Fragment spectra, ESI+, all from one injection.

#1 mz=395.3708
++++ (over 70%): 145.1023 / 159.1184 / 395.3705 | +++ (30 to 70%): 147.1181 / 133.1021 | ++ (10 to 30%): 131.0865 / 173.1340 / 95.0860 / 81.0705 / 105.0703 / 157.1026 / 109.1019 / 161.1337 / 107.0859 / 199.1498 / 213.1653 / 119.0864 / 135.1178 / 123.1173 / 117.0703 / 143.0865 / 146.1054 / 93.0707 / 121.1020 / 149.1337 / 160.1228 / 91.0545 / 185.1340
Low-mass fragments fit 145.1023 C11H13+, 143.0865 C11H11+, 135.1178 C10H15+, 133.1021 C10H13+, 131.0865 C10H11+, 123.1173 C9H15+, 121.1020 C9H13+, 119.0864 C9H11+, 117.0703 C9H9+, 109.1019 C8H13+, 107.0859 C8H11+, 105.0703 C8H9+, 95.0860 C7H11+, 93.0707 C7H9+, 91.0545 C7H7+, 81.0705 C6H9+. Formula: undetermined. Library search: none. It comes off at 555 s.

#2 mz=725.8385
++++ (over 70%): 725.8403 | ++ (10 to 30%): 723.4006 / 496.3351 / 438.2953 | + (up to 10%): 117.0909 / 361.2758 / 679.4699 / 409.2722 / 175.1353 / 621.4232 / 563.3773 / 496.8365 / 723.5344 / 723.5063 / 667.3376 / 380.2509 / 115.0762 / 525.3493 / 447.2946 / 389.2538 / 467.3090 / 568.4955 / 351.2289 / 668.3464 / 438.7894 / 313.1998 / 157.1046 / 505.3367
Low-mass fragments fit 115.0762 C6H11O2+. Formula: undetermined. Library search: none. It comes off at 565 s.

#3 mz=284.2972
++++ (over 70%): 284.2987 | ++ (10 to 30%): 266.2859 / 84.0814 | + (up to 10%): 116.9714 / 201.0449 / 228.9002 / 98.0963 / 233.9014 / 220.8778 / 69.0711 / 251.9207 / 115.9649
Precursor loses H2O to 266.2859. Low-mass fragments fit 84.0814 C5H10N+, 69.0711 C5H9+. Possible markers: 84.0814 (lysine or pipecolate immonium). Formula: undetermined. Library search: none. It comes off at 559 s.

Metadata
Organism or sample type: Homo sapiens
Instrument: maXis
Preparation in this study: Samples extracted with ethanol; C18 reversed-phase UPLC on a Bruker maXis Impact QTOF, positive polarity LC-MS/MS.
Method: C18 RP-UPLC maXis Impact positive mode
Clinical group: healthy late preterm infant
Material: oral cavity swab
Tags: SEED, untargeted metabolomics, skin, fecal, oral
